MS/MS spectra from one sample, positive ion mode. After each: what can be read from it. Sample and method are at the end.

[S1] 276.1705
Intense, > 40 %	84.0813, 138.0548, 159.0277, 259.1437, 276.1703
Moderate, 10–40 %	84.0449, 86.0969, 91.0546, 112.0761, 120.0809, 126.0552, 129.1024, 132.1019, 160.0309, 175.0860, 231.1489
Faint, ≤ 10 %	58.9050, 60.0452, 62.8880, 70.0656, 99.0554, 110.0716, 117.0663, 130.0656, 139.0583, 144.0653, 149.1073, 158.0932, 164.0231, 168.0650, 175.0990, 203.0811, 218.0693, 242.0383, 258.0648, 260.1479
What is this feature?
Tentative composition C15H22N3O2+. Another ion of the same compound would help confirm this. Confidence 0.85. Eluted at 0.6 min.
Fragment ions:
60.0452 C2H6NO+
70.0656 C4H8N+
84.0449 C4H6NO+
84.0813 C5H10N+
86.0969 C5H12N+
91.0546 C7H7+
99.0554 C4H7N2O+
110.0716 C5H8N3+
112.0761 C6H10NO+
117.0663 C4H9N2O2+
120.0809 C8H10N+
126.0552 C6H8NO2+
129.1024 C6H13N2O+
130.0656 C9H8N+
132.1019 C6H14NO2+
138.0548 C7H8NO2+
149.1073 C9H13N2+
158.0932 C6H12N3O2+
175.0860 C10H11N2O+
203.0811 C11H11N2O2+
231.1489 C14H19N2O+
259.1437 C15H19N2O2+
276.1703 precursor

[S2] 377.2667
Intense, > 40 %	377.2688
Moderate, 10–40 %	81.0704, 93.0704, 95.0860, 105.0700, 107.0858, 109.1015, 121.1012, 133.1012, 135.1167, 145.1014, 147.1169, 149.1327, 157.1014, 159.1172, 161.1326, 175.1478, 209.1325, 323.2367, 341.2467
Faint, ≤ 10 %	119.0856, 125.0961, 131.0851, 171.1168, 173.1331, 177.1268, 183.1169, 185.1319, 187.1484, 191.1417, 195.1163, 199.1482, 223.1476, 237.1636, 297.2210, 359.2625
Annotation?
Mass differences fit 2 H2O to 341.2467, 3 H2O to 323.2367. Fragments with one fitting formula: 173.1331 C13H17+, 171.1168 C13H15+, 161.1326 C12H17+, 159.1172 C12H15+, 157.1014 C12H13+, 149.1327 C11H17+, 147.1169 C11H15+, 145.1014 C11H13+, 135.1167 C10H15+, 133.1012 C10H13+, 125.0961 C8H13O+, 121.1012 C9H13+, 119.0856 C9H11+, 109.1015 C8H13+, 107.0858 C8H11+, 105.0700 C8H9+, 95.0860 C7H11+, 93.0704 C7H9+, 81.0704 C6H9+. No confident formula. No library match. Eluted at 4.0 min.

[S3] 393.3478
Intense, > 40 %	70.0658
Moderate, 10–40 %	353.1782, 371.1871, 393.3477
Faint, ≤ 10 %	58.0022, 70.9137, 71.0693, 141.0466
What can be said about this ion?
Tentative composition C24H45N2O2+. A better scan would help confirm this. Confidence 0.90. Eluted at 7.2 min.
Fragment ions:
70.0658 C4H8N+
393.3477 precursor

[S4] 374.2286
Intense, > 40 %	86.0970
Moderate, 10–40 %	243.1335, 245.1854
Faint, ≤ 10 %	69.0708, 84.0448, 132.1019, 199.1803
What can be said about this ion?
[M+H]+ of C17H31N3O6; a weak lead is CC(C)CC(NC(=O)C(CC(C)C)NC(=O)CCC(N)C(=O)O)C(=O)O or something close to it. Likely class: Carboxylic acids and derivatives. Confidence 0.52. Eluted at 3.3 min.
Ranked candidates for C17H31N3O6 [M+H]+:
41% CC(C)CC(NC(=O)C(CC(C)C)NC(=O)CCC(N)C(=O)O)C(=O)O
4% CCCCC(NC(=O)C(CC(C)C)NC(=O)CCC(N)C(=O)O)C(=O)O
55% other
Fragment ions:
86.0970 C5H12N+
243.1335 C11H19N2O4+
245.1854 C12H25N2O3+

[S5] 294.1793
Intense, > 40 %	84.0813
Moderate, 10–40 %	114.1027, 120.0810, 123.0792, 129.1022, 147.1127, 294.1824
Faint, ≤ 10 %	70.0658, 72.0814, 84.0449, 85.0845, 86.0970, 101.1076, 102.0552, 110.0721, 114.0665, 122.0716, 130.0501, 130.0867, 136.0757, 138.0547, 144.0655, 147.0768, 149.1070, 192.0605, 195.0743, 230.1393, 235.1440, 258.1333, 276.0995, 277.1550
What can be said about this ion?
Fragments with one fitting formula: 147.1127 C6H15N2O2+, 147.0768 C5H11N2O3+, 130.0867 C6H12NO2+, 129.1022 C6H13N2O+, 114.1027 C5H12N3+, 114.0665 C4H8N3O+, 86.0970 C5H12N+, 84.0813 C5H10N+, 72.0814 C4H10N+. No confident formula. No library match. Eluted at 0.5 min.

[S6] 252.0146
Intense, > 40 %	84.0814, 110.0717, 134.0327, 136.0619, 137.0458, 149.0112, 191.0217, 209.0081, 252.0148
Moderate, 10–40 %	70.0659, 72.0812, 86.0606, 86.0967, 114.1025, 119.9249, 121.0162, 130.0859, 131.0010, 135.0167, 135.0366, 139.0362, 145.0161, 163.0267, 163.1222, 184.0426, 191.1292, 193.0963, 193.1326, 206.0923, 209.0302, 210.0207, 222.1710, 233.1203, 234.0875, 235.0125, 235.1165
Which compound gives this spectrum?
Mass differences fit HNCO to 209.0081. No confident formula. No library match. Eluted at 0.3 min.

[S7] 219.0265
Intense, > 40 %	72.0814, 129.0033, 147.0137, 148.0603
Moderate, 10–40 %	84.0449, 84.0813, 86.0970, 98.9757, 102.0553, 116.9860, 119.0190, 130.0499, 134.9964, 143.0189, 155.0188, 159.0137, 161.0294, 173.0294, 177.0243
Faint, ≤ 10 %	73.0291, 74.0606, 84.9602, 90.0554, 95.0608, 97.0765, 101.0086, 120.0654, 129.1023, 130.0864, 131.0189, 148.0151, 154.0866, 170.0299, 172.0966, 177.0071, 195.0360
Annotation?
Fragments with one fitting formula: 130.0499 C5H8NO3+, 102.0553 C4H8NO2+, 84.0449 C4H6NO+, 74.0606 C3H8NO+, 73.0291 C3H5O2+. No confident formula. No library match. Eluted at 0.3 min.

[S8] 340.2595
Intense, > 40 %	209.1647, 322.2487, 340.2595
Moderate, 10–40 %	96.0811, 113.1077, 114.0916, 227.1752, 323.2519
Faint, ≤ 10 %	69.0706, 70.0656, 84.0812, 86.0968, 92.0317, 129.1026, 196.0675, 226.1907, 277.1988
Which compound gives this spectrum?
Likely O=C1CCCCCNC(=O)CCCCCNC(=O)CCCCCN1 (C18H33N3O3, [M+H]+). Likely class: Lactams. Confidence 0.74. Eluted at 2.4 min.
Ranked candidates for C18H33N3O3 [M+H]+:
74% O=C1CCCCCNC(=O)CCCCCNC(=O)CCCCCN1
26% other
Fragment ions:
69.0706 C5H9+
70.0656 C4H8N+
84.0812 C5H10N+
86.0968 C5H12N+
96.0811 C6H10N+
113.1077 C6H13N2+
114.0916 C6H12NO+
209.1647 C12H21N2O+
226.1907 C12H24N3O+
227.1752 C12H23N2O2+
322.2487 C18H32N3O2+
340.2595 precursor

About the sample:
Source: Rattus norvegicus
Mass spectrometer: Q Exactive
Preparation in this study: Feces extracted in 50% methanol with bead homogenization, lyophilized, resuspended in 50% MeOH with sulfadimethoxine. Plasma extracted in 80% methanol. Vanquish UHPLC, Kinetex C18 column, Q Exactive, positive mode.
This injection: method: C18 reverse phase, positive mode, Q Exactive; latitude and longitude as deposited: 42.06 N, 87.67 W; extract: methanol-water methanol-water (1:1); material: feces; strain: Sprague Dawley; treatment: control diet; time: time point 4; sleep: sleep deprivation
Study: ONR Primary - Stool and Plasma
